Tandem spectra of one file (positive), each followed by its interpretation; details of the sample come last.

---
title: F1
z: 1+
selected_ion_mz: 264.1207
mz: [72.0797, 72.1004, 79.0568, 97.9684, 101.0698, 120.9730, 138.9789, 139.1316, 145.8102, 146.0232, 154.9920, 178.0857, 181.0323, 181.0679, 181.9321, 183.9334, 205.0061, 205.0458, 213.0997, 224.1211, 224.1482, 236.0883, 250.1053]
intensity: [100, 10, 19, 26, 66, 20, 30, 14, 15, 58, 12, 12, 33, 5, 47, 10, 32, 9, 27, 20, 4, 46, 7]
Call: Losses from the precursor: C2H4 to 236.0883. The ion is C12H19NNaO4+. This ion alone may not settle the call. Much of the strong signal is not assigned to this ion. RT = 478 s

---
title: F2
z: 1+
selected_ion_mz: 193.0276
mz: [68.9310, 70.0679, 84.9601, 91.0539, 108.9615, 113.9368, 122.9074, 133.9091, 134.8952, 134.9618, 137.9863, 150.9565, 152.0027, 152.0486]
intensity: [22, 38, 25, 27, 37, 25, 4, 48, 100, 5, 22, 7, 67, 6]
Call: Reads as inorganic or metal-containing ion. Confidence 0.65. RT = 483 s

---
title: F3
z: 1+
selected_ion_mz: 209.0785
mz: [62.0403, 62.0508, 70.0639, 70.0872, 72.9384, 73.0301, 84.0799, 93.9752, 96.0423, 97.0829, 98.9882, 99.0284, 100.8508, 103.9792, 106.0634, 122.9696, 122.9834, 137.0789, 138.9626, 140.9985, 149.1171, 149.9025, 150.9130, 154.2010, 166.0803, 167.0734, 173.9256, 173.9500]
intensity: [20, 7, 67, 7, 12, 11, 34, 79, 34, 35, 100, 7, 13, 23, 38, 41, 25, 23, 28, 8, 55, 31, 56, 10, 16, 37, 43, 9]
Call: Formula: undetermined. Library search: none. RT = 486 s

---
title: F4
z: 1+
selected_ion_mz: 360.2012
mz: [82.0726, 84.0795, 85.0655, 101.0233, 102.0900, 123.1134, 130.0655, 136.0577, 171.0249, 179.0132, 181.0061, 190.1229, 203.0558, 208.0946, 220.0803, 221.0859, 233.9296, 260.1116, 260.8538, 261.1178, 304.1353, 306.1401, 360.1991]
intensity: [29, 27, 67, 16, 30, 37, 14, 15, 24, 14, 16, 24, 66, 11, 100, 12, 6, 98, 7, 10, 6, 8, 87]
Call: Low-mass fragments fit 130.0655 C9H8N+, 101.0233 C4H5O3+, 85.0655 C5H9O+. Formula: undetermined. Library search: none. RT = 464 s

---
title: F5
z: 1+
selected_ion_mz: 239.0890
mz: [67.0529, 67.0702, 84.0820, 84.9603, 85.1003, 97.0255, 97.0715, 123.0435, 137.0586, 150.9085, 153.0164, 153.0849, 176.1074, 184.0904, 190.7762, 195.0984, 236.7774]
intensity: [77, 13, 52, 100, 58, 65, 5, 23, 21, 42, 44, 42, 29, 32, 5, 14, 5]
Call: Losses from the precursor: CO2 to 195.0984. Low-mass fragments fit 85.1003 C6H13+. Formula: undetermined. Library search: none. RT = 467 s

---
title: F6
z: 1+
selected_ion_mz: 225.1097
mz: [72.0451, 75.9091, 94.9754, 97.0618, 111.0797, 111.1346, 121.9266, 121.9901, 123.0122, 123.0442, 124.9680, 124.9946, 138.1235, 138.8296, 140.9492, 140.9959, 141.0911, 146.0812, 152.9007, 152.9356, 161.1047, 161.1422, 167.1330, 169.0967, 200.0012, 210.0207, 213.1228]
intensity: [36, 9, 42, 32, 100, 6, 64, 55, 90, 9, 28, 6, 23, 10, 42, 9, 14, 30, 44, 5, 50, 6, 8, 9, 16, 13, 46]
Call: Low-mass fragments fit 146.0812 C6H12NO3+, 141.0911 C8H13O2+, 72.0451 C3H6NO+. Formula: undetermined. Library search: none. RT = 472 s

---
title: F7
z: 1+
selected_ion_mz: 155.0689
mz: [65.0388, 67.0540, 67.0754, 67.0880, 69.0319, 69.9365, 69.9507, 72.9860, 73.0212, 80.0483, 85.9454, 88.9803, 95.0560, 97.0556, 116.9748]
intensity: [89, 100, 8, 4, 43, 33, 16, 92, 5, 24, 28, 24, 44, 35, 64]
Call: Low-mass fragments fit 67.0540 C5H7+, 65.0388 C5H5+. Formula: undetermined. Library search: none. RT = 480 s

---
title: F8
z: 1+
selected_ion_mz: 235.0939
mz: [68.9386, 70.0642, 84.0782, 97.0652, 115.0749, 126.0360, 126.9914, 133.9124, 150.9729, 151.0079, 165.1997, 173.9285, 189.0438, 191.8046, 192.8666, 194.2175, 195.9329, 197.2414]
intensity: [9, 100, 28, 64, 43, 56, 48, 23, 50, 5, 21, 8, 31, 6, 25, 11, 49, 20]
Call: Low-mass fragments fit 97.0652 C6H9O+, 70.0642 C4H8N+. Possible markers: 70.0642 (proline immonium). Formula: undetermined. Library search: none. RT = 467 s

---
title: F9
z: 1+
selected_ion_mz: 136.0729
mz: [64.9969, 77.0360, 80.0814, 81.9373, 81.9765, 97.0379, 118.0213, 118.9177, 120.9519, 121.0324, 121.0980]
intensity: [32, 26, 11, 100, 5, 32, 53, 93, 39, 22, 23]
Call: The ion is C6H11NNaO+. This ion alone may not settle the call. Much of the strong signal is not assigned to this ion. RT = 474 s

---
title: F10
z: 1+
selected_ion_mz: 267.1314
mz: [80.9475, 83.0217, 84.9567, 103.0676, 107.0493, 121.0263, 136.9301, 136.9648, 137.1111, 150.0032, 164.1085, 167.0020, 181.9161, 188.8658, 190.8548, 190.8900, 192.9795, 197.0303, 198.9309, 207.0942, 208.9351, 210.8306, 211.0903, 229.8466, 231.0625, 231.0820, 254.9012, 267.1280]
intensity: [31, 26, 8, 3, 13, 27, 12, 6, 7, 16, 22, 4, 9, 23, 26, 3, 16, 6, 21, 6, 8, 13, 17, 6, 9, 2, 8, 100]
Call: Formula: undetermined. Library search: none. RT = 483 s

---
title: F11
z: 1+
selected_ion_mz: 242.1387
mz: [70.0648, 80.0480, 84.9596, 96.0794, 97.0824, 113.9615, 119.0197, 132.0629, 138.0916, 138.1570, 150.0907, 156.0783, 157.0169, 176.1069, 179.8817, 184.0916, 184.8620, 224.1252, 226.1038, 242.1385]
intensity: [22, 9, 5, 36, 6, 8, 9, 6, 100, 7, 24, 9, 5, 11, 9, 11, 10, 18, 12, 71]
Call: C12H20NO4+; most likely C12H19NO4 as [M+H]+. No structure assigned. Confidence 0.80. RT = 480 s

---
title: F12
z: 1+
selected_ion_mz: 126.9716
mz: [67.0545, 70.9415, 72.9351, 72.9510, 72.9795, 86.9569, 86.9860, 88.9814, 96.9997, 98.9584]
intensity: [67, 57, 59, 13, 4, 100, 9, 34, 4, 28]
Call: Reads as inorganic or metal-containing ion. Confidence 0.65. RT = 461 s

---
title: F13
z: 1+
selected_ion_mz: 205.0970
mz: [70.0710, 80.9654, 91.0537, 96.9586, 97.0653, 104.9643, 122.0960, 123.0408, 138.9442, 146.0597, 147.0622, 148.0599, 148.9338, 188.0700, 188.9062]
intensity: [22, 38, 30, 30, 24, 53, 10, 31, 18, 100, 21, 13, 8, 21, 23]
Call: Losses from the precursor: NH3 to 188.0700. C11H13N2O2+; most likely C11H12N2O2 as [M+H]+. No structure assigned. Much of the strong signal is not assigned to this ion. RT = 472 s

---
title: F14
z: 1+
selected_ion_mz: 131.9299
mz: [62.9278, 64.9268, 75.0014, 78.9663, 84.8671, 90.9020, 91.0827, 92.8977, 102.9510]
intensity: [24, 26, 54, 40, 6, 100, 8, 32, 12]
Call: Reads as inorganic or metal-containing ion. Confidence 0.65. RT = 464 s

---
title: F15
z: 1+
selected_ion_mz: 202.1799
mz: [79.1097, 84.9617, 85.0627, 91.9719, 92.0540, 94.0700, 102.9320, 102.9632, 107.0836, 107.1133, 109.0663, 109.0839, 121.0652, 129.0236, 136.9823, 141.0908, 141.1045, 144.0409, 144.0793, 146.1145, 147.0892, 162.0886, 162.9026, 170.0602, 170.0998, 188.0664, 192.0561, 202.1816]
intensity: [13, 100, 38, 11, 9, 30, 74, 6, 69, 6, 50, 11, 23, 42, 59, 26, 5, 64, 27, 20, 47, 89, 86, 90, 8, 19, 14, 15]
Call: Best ion formula, uncertain: C11H24NO2+. Much of the strong signal is not assigned to this ion. RT = 486 s

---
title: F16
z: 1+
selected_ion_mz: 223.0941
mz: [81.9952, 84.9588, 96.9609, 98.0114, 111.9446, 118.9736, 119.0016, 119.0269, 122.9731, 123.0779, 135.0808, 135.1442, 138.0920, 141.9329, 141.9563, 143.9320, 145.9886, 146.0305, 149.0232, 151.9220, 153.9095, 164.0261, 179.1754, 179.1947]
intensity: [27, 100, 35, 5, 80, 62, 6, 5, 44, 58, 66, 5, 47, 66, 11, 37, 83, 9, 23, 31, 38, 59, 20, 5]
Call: Formula: undetermined. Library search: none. RT = 469 s

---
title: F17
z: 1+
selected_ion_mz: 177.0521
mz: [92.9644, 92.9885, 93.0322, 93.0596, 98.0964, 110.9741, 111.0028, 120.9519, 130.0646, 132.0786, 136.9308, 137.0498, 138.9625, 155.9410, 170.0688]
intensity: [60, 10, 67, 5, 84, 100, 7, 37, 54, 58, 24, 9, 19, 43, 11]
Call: The ion is C8H10NaO3+. This ion alone may not settle the call. Much of the strong signal is not assigned to this ion. RT = 477 s

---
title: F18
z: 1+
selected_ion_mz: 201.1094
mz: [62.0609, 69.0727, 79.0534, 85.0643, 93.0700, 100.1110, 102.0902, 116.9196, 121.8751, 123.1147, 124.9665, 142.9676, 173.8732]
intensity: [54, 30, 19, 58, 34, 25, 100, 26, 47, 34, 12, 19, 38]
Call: Low-mass fragments fit 79.0534 C6H7+, 62.0609 C2H8NO+. Formula: undetermined. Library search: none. RT = 461 s

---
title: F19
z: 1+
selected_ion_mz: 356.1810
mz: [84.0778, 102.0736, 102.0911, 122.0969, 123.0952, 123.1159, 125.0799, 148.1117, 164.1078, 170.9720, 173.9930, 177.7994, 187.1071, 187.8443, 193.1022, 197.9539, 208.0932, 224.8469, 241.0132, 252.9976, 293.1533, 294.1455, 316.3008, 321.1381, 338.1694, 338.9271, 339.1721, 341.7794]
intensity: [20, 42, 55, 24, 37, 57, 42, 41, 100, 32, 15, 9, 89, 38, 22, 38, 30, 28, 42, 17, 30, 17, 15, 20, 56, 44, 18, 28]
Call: Losses from the precursor: H2O to 338.1694. Formula candidates: C16H26N3O6+ (score 0.74, explains 45%). Top candidate: [M+H]+ of C16H25N3O6. Assuming C16H26N3O6+: main product ions: 338.1694 C16H24N3O5+, 187.1071 C8H15N2O3+, 164.1078 C10H14NO+, 148.1117 C10H14N+, 123.1159 C9H15+, 102.0911 C5H12NO+. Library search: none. RT = 469 s

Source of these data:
Organism: Homo sapiens
Mass spectrometer: 6540 Q-TOF LC/MS
This injection: material: MAIT cells (CD161+ TCR Va7.2+), intracellular extract; time: 16 h; treatment: IL-12/IL-18 plus anti-CD3/CD28
Dataset: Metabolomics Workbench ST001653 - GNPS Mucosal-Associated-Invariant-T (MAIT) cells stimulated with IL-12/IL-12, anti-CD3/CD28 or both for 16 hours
